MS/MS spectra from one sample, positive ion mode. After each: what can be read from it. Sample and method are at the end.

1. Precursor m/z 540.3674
# very strong (60-100%)
166.0862 [C9H12NO2+ (piece *NC(Cc1ccccc1)C(=O)O)]
# strong (25-60%)
339.2680 [C24H35O+],504.3468 [C33H46NO3+ loss of 2 H2O],120.0802 [C8H10N+ phenylalanine immonium],321.2557 [C24H33+]
# medium (5-25%)
505.3504,167.0893,340.2727,215.1804,161.1321 [C12H17+],201.1635 [C15H21+],248.1269 [C14H18NO3+ (piece *C(C)CCC(=O)NC(Cc1ccccc1)C(=O)O)],322.2598,229.1602
Result: Likely Phe-DCA, CC(CCC(=O)NC(Cc1ccccc1)C(=O)O)C1CCC2C3CCC4CC(O)CCC4(C)C3CC(O)C12C (C33H49NO5, [M+H]+). Likely class: Steroids and steroid derivatives. Estimated probability 0.72. Retention time: 381 s.
Candidates for C33H49NO5 [M+H]+, with the chance of each: Phe-DCA, CC(CCC(=O)NC(Cc1ccccc1)C(=O)O)C1CCC2C3CCC4CC(O)CCC4(C)C3CC(O)C12C, p=0.72 | Phenylalanine conjugated chenodeoxycholic acid, CC(CCC(=O)NC(Cc1ccccc1)C(=O)O)C1CCC2C3C(O)CC4CC(O)CCC4(C)C3CCC12C, p=0.04 | not listed, p=0.24

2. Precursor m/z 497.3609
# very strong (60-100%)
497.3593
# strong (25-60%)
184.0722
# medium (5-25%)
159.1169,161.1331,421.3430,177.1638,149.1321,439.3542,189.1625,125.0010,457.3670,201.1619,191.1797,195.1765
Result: Small ions: 159.1169 C12H15+, 149.1321 C11H17+. Retention time: 389 s.

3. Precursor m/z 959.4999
# very strong (60-100%)
959.4984 [C49H76NaO17+ precursor]
# medium (5-25%)
169.0495 [C8H9O4+]
# weak (0-5%)
170.0521,331.1025 [C14H19O9+],109.0278 [C6H5O2+],488.2371,956.9960,171.0534,956.5060,211.0583,127.0396 [C6H7O3+],957.9934,899.4814 [C49H71O15+ loss of H5NaO2],957.4978
Result: Ion C49H76NaO17+, likely [M+Na]+ of C49H76O17; structure open. Another ion of the same compound would help confirm this. Estimated probability 0.88. Retention time: 402 s.

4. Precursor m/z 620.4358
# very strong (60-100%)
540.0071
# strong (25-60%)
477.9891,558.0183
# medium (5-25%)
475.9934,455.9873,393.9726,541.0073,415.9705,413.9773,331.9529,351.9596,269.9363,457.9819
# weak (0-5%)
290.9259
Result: Best ion formula, uncertain: C32H62NO10+. The call may need more than this one scan. Some main peaks are unassigned, so the spectrum may be mixed. Retention time: 407 s.

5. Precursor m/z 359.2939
# very strong (60-100%)
135.1171 [C10H15+],149.1318 [C11H17+],121.1003 [C9H13+]
# strong (25-60%)
107.0865,95.0859 [C7H11+],359.2931 [C24H39O2+ precursor],163.1464,109.1010 [C8H13+],147.1168 [C11H15+],189.1642 [C14H21+],133.0992,161.1301
# medium (5-25%)
81.0711,177.1629 [C13H21+]
Result: Tentatively Lithocholic acid, CC(CCC(=O)O)C1CCC2C3CCC4CC(O)CCC4(C)C3CCC12C (C24H40O3, [M+H-H2O]+). Likely class: Steroids and steroid derivatives. Estimated probability 0.60. Retention time: 420 s.
Candidates for C24H40O3 [M+H-H2O]+, with the chance of each: Lithocholic acid, CC(CCC(=O)O)C1CCC2C3CCC4CC(O)CCC4(C)C3CCC12C, p=0.60 | CC(CCC(=O)O)C1CCC2C3CCC4CCCC(O)C4(C)C3CCC12C, p=0.04 | 7alpha-Hydroxy-5beta-cholan-24-oic Acid, CC(CCC(=O)O)C1CCC2C3C(O)CC4CCCCC4(C)C3CCC12C, p=0.03 | not listed, p=0.33

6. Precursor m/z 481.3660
# very strong (60-100%)
481.3641 [C30H50NaO3+ precursor]
# strong (25-60%)
423.3629 [C30H47O+ loss of H3NaO2],163.1477 [C12H19+],203.1791 [C15H23+],229.1947 [C17H25+],161.1322 [C12H17+],177.1635 [C13H21+],109.1005 [C8H13+]
# medium (5-25%)
215.1786 [C16H23+],135.1164 [C10H15+],175.1499,133.1011 [C10H13+],147.1154,189.1628 [C14H21+]
Result: Ion C30H50NaO3+, likely [M+Na]+ of C30H50O3; structure open. Estimated probability 0.86. Retention time: 441 s.

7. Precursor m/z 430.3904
# very strong (60-100%)
311.2932 [C20H39O2+]
# strong (25-60%)
312.2973,85.0291 [C4H5O2+]
# medium (5-25%)
165.0903 [C10H13O2+],428.3702,430.3863 [C25H52NO4+ precursor],95.0864,144.1023 [C7H14NO2+]
# weak (0-5%)
83.0865,121.1000 [C9H13+]
Result: Best ion formula, uncertain: C25H52NO4+. Estimated probability 0.87. Retention time: 446 s.
Candidates for C25H52NO4 [M]+, with the chance of each: bis(2-hydroxyethyl)-methyl-(2-octadecanoyloxyethyl)azanium, CCCCCCCCCCCCCCCCCC(=O)OCC[N+](C)(CCO)CCO, p=0.45 | not listed, p=0.55

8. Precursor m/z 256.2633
# very strong (60-100%)
256.2639 [C16H34NO+ precursor]
# medium (5-25%)
88.0761 [C4H10NO+],102.0906 [C5H12NO+],116.1029
# weak (0-5%)
134.9781
Result: [M+H]+ of C16H33NO; a weak lead is Palmitamide, CCCCCCCCCCCCCCCC(N)=O or something close to it. Estimated probability 0.57. Retention time: 472 s.
Candidates for C16H33NO [M+H]+, with the chance of each: Palmitamide, CCCCCCCCCCCCCCCC(N)=O, p=0.38 | not listed, p=0.62

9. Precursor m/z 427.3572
# very strong (60-100%)
165.0906 [C10H13O2+]
# strong (25-60%)
205.1243
# medium (5-25%)
149.0951 [C10H13O+],163.1154,177.0887,166.0952,190.0977,203.1025,219.1347,191.1042,427.3539 [C29H47O2+ precursor],121.0991,69.0715,133.1018 [C10H13+]
Result: Ion C29H47O2+, likely [M+H]+ of C29H46O2; structure open. Likely class: Prenol lipids. A better scan would help confirm this. Estimated probability 0.70. Retention time: 498 s.
Candidates for C29H46O2 [M+H]+, with the chance of each: CC(C)=CCCC(C)=CCCC(C)CCCC1(C)CCc2c(C)c(O)c(C)c(C)c2O1, p=0.30 | CC(C)=CCCC(C)=CCCC(C)=CCCC(C)CCc1c(C)c(O)c(C)c(C)c1O, p=0.05 | not listed, p=0.65

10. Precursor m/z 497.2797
# very strong (60-100%)
497.2792 [C28H43NaO4P+ precursor]
# strong (25-60%)
441.2149 [C24H35NaO4P+ loss of C4H8]
# medium (5-25%)
442.2146
# weak (0-5%)
357.1436
Result: Tentatively bis(2,4-ditert-butylphenyl) hydrogen phosphate, CC(C)(C)c1ccc(OP(=O)(O)Oc2ccc(C(C)(C)C)cc2C(C)(C)C)c(C(C)(C)C)c1 (C28H43O4P, [M+Na]+). Likely class: Organic phosphoric acids and derivatives. Another ion of the same compound would help confirm this. Estimated probability 0.52. Retention time: 500 s.

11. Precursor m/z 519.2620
# very strong (60-100%)
519.2608 [C32H36N2NaO3+ precursor]
# medium (5-25%)
307.1042 [C16H16N2NaO3+],363.1724,364.1771
# weak (0-5%)
517.3665,251.0452
Result: Best ion formula, uncertain: C32H36N2NaO3+. Another ion of the same compound would help confirm this. Estimated probability 0.85. Retention time: 502 s.

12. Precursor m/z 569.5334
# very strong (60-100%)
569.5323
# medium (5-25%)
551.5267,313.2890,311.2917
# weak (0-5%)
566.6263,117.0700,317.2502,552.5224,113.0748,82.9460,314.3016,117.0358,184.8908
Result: Likely inorganic or metal-containing ion. Estimated probability 0.80. Retention time: 505 s.

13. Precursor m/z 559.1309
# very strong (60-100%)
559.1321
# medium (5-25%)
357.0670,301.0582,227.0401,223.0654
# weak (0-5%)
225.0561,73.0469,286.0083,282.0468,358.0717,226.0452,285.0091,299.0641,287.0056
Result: Likely siloxane background ion. A better scan would help confirm this. Estimated probability 0.93. Retention time: 508 s.

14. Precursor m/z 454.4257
# very strong (60-100%)
270.3151 [C18H40N+],166.1225 [C10H16NO+],138.1274 [C9H16N+]
# strong (25-60%)
184.1326 [C10H18NO2+],408.4196 [C27H54NO+ loss of CH2O2],271.3178
# medium (5-25%)
436.4156 [C28H54NO2+ loss of H2O],268.2986 [C18H38N+],167.1259,409.4234,121.1006 [C9H13+],139.1304,85.1019 [C6H13+],437.4198
Result: [M+H]+ of C28H55NO3; a weak lead is 10-(octadecylamino)-10-oxodecanoic acid, CCCCCCCCCCCCCCCCCCNC(=O)CCCCCCCCC(=O)O or something close to it. Likely class: Fatty Acyls. Estimated probability 0.69. Retention time: 554 s.
Candidates for C28H55NO3 [M+H]+, with the chance of each: 10-(octadecylamino)-10-oxodecanoic acid, CCCCCCCCCCCCCCCCCCNC(=O)CCCCCCCCC(=O)O, p=0.69 | not listed, p=0.31

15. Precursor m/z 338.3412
# very strong (60-100%)
97.1005 [C7H13+],135.1167 [C10H15+],83.0857 [C6H11+],95.0858 [C7H11+],100.0748 [C5H10NO+],338.3426 [C22H44NO+ precursor]
# strong (25-60%)
97.0648 [C6H9O+],121.1015 [C9H13+],114.0907 [C6H12NO+],107.0852 [C8H11+],111.0800 [C7H11O+],81.0696 [C6H9+],149.1315 [C11H17+],69.0703 [C5H9+]
Result: Ion C22H44NO+, likely [M+H]+ of C22H43NO; structure open. Likely class: Fatty Acyls. Estimated probability 0.95. Retention time: 556 s.

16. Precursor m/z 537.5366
# very strong (60-100%)
282.2792 [C18H36NO+]
# strong (25-60%)
281.2946 [C18H37N2+]
# medium (5-25%)
283.2815,299.3054 [C18H39N2O+],184.8870,256.2613 [C16H34NO+],300.3073,535.5192
# weak (0-5%)
284.8145,453.7848,284.2889
Result: [M+H]+ of C34H68N2O2; a weak lead is N-[2-(hexadecanoylamino)ethyl]hexadecanamide, CCCCCCCCCCCCCCCC(=O)NCCNC(=O)CCCCCCCCCCCCCCC or something close to it. Likely class: Fatty Acyls. Estimated probability 0.67. Retention time: 573 s.
Candidates for C34H68N2O2 [M+H]+, with the chance of each: N-[2-(hexadecanoylamino)ethyl]hexadecanamide, CCCCCCCCCCCCCCCC(=O)NCCNC(=O)CCCCCCCCCCCCCCC, p=0.67 | not listed, p=0.33

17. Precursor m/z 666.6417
# very strong (60-100%)
311.2925 [C20H39O2+]
# medium (5-25%)
312.2991,359.0255,309.2772 [C20H37O2+],283.2610 [C18H35O2+],360.0301,285.0159,341.0136,225.0417,313.3038
Result: Best ion formula, uncertain: C42H84NO4+. Estimated probability 0.64. Retention time: 577 s.
Candidates for C42H84NO4 [M]+, with the chance of each: dimethylbis[2-(octadecanoyloxy)ethyl]azanium, CCCCCCCCCCCCCCCCCC(=O)OCC[N+](C)(C)CCOC(=O)CCCCCCCCCCCCCCCCC, p=0.30 | not listed, p=0.70

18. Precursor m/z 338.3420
# very strong (60-100%)
102.0920 [C5H12NO+],116.1079
# strong (25-60%)
97.1017 [C7H13+],338.3399 [C22H44NO+ precursor],88.0751 [C4H10NO+],107.0844 [C8H11+],100.0766,128.1068 [C7H14NO+],184.8901,219.2075
Result: Ion C22H44NO+, likely [M+H]+ of C22H43NO; structure open. A better scan would help confirm this. Estimated probability 0.75. Retention time: 590 s.

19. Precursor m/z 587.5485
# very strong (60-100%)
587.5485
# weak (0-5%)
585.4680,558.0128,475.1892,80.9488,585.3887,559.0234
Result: Ion formula C36H72N2NaO2+; adduct and structure open. Another ion of the same compound would help confirm this. Retention time: 593 s.

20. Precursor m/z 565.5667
# very strong (60-100%)
282.2790 [C18H36NO+],310.3104 [C20H40NO+]
# medium (5-25%)
311.3133,299.3050 [C18H39N2O+],327.3366 [C20H43N2O+],283.2820,281.2949 [C18H37N2+],309.3263 [C20H41N2+],565.5660 [C36H73N2O2+ precursor],328.3404
# weak (0-5%)
300.3091,312.3166,284.2870
Result: [M+H]+ of C36H72N2O2; probably N-[2-(hexadecanoylamino)ethyl]octadecanamide, CCCCCCCCCCCCCCCCCC(=O)NCCNC(=O)CCCCCCCCCCCCCCC or a near isomer. Likely class: Fatty Acyls. Estimated probability 0.73. Retention time: 597 s.
Candidates for C36H72N2O2 [M+H]+, with the chance of each: N-[2-(hexadecanoylamino)ethyl]octadecanamide, CCCCCCCCCCCCCCCCCC(=O)NCCNC(=O)CCCCCCCCCCCCCCC, p=0.73 | not listed, p=0.27

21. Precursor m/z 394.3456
# very strong (60-100%)
394.3436 [C28H44N+ precursor]
# medium (5-25%)
134.0951 [C9H12N+],323.2618 [C23H33N+•],322.2488
Result: Likely DODPA, CC(C)(C)CC(C)(C)c1ccc(Nc2ccc(C(C)(C)CC(C)(C)C)cc2)cc1 (C28H43N, [M+H]+). Likely class: Benzene and substituted derivatives. Estimated probability 0.70. Retention time: 597 s.
Candidates for C28H43N [M+H]+, with the chance of each: DODPA, CC(C)(C)CC(C)(C)c1ccc(Nc2ccc(C(C)(C)CC(C)(C)C)cc2)cc1, p=0.70 | CCCCCC(C)(C)c1ccc(Nc2ccc(C(C)(C)CCCCC)cc2)cc1, p=0.12 | CCC(C)(C)C(C)(C)c1ccc(Nc2ccc(C(C)(C)C(C)(C)CC)cc2)cc1, p=0.04 | not listed, p=0.14

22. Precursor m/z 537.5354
# very strong (60-100%)
282.2786 [C18H36NO+]
# medium (5-25%)
283.2820,299.3042 [C18H39N2O+],281.2964,365.1620,537.5423,300.3065
# weak (0-5%)
453.7873,363.1733,309.1080,381.7976,363.7926,318.7919,396.4802
Result: Ion C34H69N2O2+, likely [M+H]+ of C34H68N2O2; structure open. A better scan would help confirm this. Estimated probability 0.71. Retention time: 607 s.
Candidates for C34H68N2O2 [M+H]+, with the chance of each: N-[2-(hexadecanoylamino)ethyl]hexadecanamide, CCCCCCCCCCCCCCCC(=O)NCCNC(=O)CCCCCCCCCCCCCCC, p=0.28 | 2-hexyl-N-[2-(2-hexyldecanoylamino)ethyl]decanamide, CCCCCCCCC(CCCCCC)C(=O)NCCNC(=O)C(CCCCCC)CCCCCCCC, p=0.04 | not listed, p=0.68

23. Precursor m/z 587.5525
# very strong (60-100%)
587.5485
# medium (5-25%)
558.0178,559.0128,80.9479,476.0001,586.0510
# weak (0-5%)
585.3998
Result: Likely inorganic or metal-containing ion. A better scan would help confirm this. Estimated probability 0.70. Retention time: 629 s.

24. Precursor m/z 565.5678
# very strong (60-100%)
282.2787 [C18H36NO+],310.3113 [C20H40NO+]
# strong (25-60%)
327.3369 [C20H43N2O+]
# medium (5-25%)
299.3057 [C18H39N2O+],283.2815,311.3135,309.3240 [C20H41N2+],281.2950 [C18H37N2+],563.3788,565.5676 [C36H73N2O2+ precursor]
# weak (0-5%)
328.3394,284.2805,562.3500,300.3106
Result: [M+H]+ of C36H72N2O2; probably N-[2-(hexadecanoylamino)ethyl]octadecanamide, CCCCCCCCCCCCCCCCCC(=O)NCCNC(=O)CCCCCCCCCCCCCCC or a near isomer. Likely class: Fatty Acyls. Estimated probability 0.73. Retention time: 630 s.
Candidates for C36H72N2O2 [M+H]+, with the chance of each: N-[2-(hexadecanoylamino)ethyl]octadecanamide, CCCCCCCCCCCCCCCCCC(=O)NCCNC(=O)CCCCCCCCCCCCCCC, p=0.73 | not listed, p=0.27

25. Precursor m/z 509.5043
# very strong (60-100%)
282.2781 [C18H36NO+],254.2470 [C16H32NO+]
# medium (5-25%)
283.2832,271.2728 [C16H35N2O+],226.2162 [C14H28NO+],310.3098 [C20H40NO+],255.2515,281.2951 [C18H37N2+],253.2650,299.3059 [C18H39N2O+],509.5073 [C32H65N2O2+ precursor]
# weak (0-5%)
309.3265 [C20H41N2+],311.3153,227.2185
Result: [M+H]+ of C32H64N2O2; a weak lead is N-[2-(tetradecanoylamino)ethyl]hexadecanamide, CCCCCCCCCCCCCCCC(=O)NCCNC(=O)CCCCCCCCCCCCC or something close to it. Likely class: Fatty Acyls. Estimated probability 0.50. Retention time: 641 s.
Candidates for C32H64N2O2 [M+H]+, with the chance of each: N-[2-(tetradecanoylamino)ethyl]hexadecanamide, CCCCCCCCCCCCCCCC(=O)NCCNC(=O)CCCCCCCCCCCCC, p=0.50 | not listed, p=0.50

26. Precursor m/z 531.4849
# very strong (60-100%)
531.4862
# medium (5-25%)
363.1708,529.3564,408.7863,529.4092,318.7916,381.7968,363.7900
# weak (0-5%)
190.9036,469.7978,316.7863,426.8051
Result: Ion formula C32H64N2NaO2+; adduct and structure open. Another ion of the same compound would help confirm this. Retention time: 643 s.

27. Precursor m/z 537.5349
# very strong (60-100%)
282.2801 [C18H36NO+]
# medium (5-25%)
283.2813,281.2943 [C18H37N2+],299.3022,318.7916,453.7820,363.7860,408.7882,381.7985,363.1710,426.8011,354.8127
# weak (0-5%)
319.7807,273.7942
Result: [M+H]+ of C34H68N2O2; a weak lead is N-[2-(hexadecanoylamino)ethyl]hexadecanamide, CCCCCCCCCCCCCCCC(=O)NCCNC(=O)CCCCCCCCCCCCCCC or something close to it. Likely class: Fatty Acyls. A better scan would help confirm this. Estimated probability 0.68. Retention time: 643 s.
Candidates for C34H68N2O2 [M+H]+, with the chance of each: N-[2-(hexadecanoylamino)ethyl]hexadecanamide, CCCCCCCCCCCCCCCC(=O)NCCNC(=O)CCCCCCCCCCCCCCC, p=0.68 | not listed, p=0.32

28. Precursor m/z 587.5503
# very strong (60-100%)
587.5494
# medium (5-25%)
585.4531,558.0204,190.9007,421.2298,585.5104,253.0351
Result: Ion formula C36H72N2NaO2+; adduct and structure open. Another ion of the same compound would help confirm this. Retention time: 659 s.

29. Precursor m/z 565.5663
# very strong (60-100%)
282.2773 [C18H36NO+],310.3105 [C20H40NO+]
# medium (5-25%)
299.3056 [C18H39N2O+],283.2839,309.3261 [C20H41N2+],563.3779,327.3400,237.1101,281.2989,565.5683 [C36H73N2O2+ precursor],311.3152,209.1163,562.4031
# weak (0-5%)
125.0958 [C8H13O+]
Result: [M+H]+ of C36H72N2O2; probably N-[2-(hexadecanoylamino)ethyl]octadecanamide, CCCCCCCCCCCCCCCCCC(=O)NCCNC(=O)CCCCCCCCCCCCCCC or a near isomer. Likely class: Fatty Acyls. Estimated probability 0.73. Retention time: 661 s.
Candidates for C36H72N2O2 [M+H]+, with the chance of each: N-[2-(hexadecanoylamino)ethyl]octadecanamide, CCCCCCCCCCCCCCCCCC(=O)NCCNC(=O)CCCCCCCCCCCCCCC, p=0.73 | not listed, p=0.27

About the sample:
Organism or sample type: Acinonyx jubatus
Mass spectrometer: maXis
Material: feces
Health: healthy
Project: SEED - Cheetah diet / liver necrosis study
